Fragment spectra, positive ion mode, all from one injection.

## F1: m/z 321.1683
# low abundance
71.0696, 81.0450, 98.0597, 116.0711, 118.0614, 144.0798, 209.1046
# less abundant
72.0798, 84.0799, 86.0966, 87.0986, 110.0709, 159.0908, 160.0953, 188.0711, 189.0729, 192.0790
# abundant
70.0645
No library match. Tentative formulas, best first: C14H21N6O3+ (69% of fragment height). Small ions: 116.0711 C5H10NO2+, 110.0709 C5H8N3+, 86.0966 C5H12N+, 81.0450 C4H5N2+, 70.0645 C4H8N+. Commonly read as 86.0966 (leucine or isoleucine immonium), 70.0645 (proline immonium), though other structures fit. Eluted at 8.2 min.

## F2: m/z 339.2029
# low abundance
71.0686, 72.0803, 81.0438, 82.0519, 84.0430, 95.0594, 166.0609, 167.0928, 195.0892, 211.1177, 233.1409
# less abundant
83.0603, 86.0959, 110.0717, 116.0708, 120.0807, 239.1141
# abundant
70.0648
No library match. Tentative formulas, best first: C16H27N4O4+ (83% of fragment height). Small ions: 167.0928 C7H11N4O+, 120.0807 C8H10N+, 116.0708 C5H10NO2+, 86.0959 C5H12N+, 83.0603 C4H7N2+, 72.0803 C4H10N+, 70.0648 C4H8N+. Commonly read as 86.0959 (leucine or isoleucine immonium), 70.0648 (proline immonium), though other structures fit. Eluted at 8.3 min.

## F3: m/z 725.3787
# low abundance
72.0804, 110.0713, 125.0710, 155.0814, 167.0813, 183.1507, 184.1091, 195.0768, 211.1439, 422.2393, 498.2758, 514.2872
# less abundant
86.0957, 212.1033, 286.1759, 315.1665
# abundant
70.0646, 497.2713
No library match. No confident formula. Small ions: 155.0814 C7H11N2O2+, 125.0710 C6H9N2O+, 72.0804 C4H10N+, 70.0646 C4H8N+. Commonly read as 70.0646 (proline immonium), though other structures fit. Eluted at 8.3 min.

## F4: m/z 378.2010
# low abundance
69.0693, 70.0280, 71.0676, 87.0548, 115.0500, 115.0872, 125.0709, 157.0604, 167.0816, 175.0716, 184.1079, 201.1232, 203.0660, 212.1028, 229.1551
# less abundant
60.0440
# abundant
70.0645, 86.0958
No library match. No confident formula. Small ions: 167.0816 C8H11N2O2+, 87.0548 C3H7N2O+, 86.0958 C5H12N+, 70.0645 C4H8N+, 69.0693 C5H9+, 60.0440 C2H6NO+. Commonly read as 86.0958 (leucine or isoleucine immonium), 70.0645 (proline immonium), though other structures fit. Eluted at 8.3 min.

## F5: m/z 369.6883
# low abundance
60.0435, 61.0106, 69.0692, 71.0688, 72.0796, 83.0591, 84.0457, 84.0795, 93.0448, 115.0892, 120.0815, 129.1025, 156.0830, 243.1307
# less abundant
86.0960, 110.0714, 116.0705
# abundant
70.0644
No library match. No confident formula. Small ions: 120.0815 C8H10N+, 116.0705 C5H10NO2+, 110.0714 C5H8N3+, 93.0448 C5H5N2+, 86.0960 C5H12N+. Commonly read as 110.0714 (histidine immonium), 86.0960 (leucine or isoleucine immonium), though other structures fit. Eluted at 8.3 min.

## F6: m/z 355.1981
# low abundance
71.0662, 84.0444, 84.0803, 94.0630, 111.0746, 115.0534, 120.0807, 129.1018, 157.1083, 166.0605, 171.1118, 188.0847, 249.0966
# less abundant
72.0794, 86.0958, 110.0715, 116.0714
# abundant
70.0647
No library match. No confident formula. Small ions: 110.0715 C5H8N3+, 86.0958 C5H12N+, 84.0803 C5H10N+, 84.0444 C4H6NO+, 70.0647 C4H8N+. Commonly read as 110.0715 (histidine immonium), 86.0958 (leucine or isoleucine immonium), 70.0647 (proline immonium), though other structures fit. Eluted at 8.3 min.

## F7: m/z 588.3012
# low abundance
72.0802 [C4H10N+], 86.0957 [C5H12N+], 95.0603 [C5H7N2+], 116.0707 [C5H10NO2+], 120.0810 [C8H10N+], 183.1490 [C10H19N2O+], 209.0919 [C10H13N2O3+], 264.1420, 326.2065 [C16H28N3O4+], 588.2998 [C29H42N5O8+ (precursor)]
# less abundant
122.0713 [C6H8N3+], 166.0861 [C9H12NO2+], 169.1334 [C9H17N2O+], 197.1281 [C10H17N2O2+], 211.1443 [C11H19N2O2+], 326.1711 [C15H24N3O5+]
# abundant
70.0645 [C4H8N+], 263.1394 [C14H19N2O3+]
Tentatively CC(C)C(NC(=O)C1CCCN1)C(=O)NC(CCC(=O)O)C(=O)N1CCCC1C(=O)NC(Cc1ccccc1)C(=O)O or a related isomer (C29H41N5O8, [M+H]+). Estimated probability 0.50. Eluted at 8.4 min.
Ranked candidates for C29H41N5O8 [M+H]+: CC(C)C(NC(=O)C1CCCN1)C(=O)NC(CCC(=O)O)C(=O)N1CCCC1C(=O)NC(Cc1ccccc1)C(=O)O (50%); something else (50%)

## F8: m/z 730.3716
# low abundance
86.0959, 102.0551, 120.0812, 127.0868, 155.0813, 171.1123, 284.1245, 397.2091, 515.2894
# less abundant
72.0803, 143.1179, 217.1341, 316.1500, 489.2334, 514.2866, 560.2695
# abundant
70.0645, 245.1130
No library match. No confident formula. Small ions: 143.1179 C7H15N2O+, 127.0868 C6H11N2O+, 120.0812 C8H10N+, 102.0551 C4H8NO2+, 86.0959 C5H12N+, 72.0803 C4H10N+. Eluted at 8.4 min.

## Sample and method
Sample origin: Pseudomonas aeruginosa
MS platform: timsTOF Pro
Preparation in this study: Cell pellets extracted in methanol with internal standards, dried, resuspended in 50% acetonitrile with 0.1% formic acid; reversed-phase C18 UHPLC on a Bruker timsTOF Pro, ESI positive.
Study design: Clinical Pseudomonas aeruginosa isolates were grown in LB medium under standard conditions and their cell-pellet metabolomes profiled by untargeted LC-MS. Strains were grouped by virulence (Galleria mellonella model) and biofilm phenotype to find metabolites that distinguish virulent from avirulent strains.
This injection: strain: isolate ESP046; method: reversed-phase C18 LC-MS, ESI positive, timsTOF Pro; medium: LB medium; extract: methanol; material: bacterial cell pellet; time: grown to OD600 about 2
Title: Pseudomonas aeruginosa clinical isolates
